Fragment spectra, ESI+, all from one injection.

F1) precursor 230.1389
85.029:999 [C4H5O2+];173.081:192 [C8H13O4+ (loss of C3H7N)];84.960:169;192.911:153;174.901:119;60.081:88 [C3H10N+]
208.955:81;151.076:81 [C9H11O2+ (loss of C2H9NO2)];116.071:74 [C5H10NO2+];86.097:68 [C5H12N+]
Call: Best ion formula, uncertain: C11H20NO4+. It comes off at 44 s.

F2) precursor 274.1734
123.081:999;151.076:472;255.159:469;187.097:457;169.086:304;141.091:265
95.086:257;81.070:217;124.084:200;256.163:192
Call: Unassigned. It comes off at 175 s.

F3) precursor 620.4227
89.060:999 [C4H9O2+];133.086:660 [C6H13O3+];59.050:186 [C3H7O+];177.112:125 [C8H17O4+];73.029:86 [C3H5O2+];87.044:84 [C4H7O2+]
101.060:80 [C5H9O2+];431.710:79;541.501:74;398.249:74
Call: Likely formula C28H58O13 ([M+NH4]+, ion C28H62NO13+). Class: Organooxygen compounds. It comes off at 188 s.
Ranked candidates for C28H58O13 [M+NH4]+: COCCOCCOCCOCCOCCOCCOCCOCCOCCOCCOCCOCCOC(C)C 0.10 | something else 0.90

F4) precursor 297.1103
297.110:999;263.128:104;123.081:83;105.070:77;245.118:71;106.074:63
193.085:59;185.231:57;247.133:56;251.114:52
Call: Best ion formula, uncertain: C13H22KO5+. This ion alone may not settle the call. It comes off at 189 s.

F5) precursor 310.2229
89.060:999 [C4H9O2+];274.174:605;133.086:418 [C6H13O3+];85.029:349 [C4H5O2+];188.100:326;287.134:234
111.044:220 [C6H7O2+];269.137:166;112.048:150;275.175:137
Call: Likely formula C14H28O6 ([M+NH4]+, ion C14H32NO6+). It comes off at 189 s.

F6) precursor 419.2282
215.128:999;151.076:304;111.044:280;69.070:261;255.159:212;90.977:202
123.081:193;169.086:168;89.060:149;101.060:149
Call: Candidate ion formulas, none certain: C20H35O9+ (86% of fragment height). If right, neutral C20H34O9, [M+H]+. Under C20H35O9+: fragments: 255.159 C14H23O4+, 215.128 C11H19O4+, 169.086 C9H13O3+, 151.076 C9H11O2+, 123.081 C8H11O+, 111.044 C6H7O2+, 101.060 C5H9O2+, 89.060 C4H9O2+, 69.070 C5H9+. It comes off at 212 s.

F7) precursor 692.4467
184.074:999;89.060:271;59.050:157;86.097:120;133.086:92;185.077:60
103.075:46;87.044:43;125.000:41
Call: Candidate ion formulas, none certain: C35H63N3NaO9+ (100% of fragment height). If right, neutral C35H63N3O9, [M+Na]+. Under C35H63N3NaO9+: peaks explained: 184.074 C10H11NNaO+, 103.075 C5H11O2+, 87.044 C4H7O2+, 86.097 C5H12N+, 59.050 C3H7O+. It comes off at 384 s.

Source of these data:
Source: Mus musculus
MS platform: Q Exactive
Run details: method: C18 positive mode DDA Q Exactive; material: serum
Title: Maternal Infant Mouse Antibiotics
